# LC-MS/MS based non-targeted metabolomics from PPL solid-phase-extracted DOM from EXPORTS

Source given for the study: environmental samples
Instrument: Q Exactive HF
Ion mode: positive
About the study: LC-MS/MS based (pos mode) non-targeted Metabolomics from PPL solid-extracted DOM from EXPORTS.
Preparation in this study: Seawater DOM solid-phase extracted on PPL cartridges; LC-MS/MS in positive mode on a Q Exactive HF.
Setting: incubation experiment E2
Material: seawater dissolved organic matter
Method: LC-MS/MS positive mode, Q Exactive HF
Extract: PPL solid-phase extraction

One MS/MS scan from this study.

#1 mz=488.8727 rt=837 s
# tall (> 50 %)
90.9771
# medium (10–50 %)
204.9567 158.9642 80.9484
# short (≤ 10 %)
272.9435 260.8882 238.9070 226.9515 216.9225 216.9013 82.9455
Reads as inorganic or metal-containing ion. (p = 0.80)
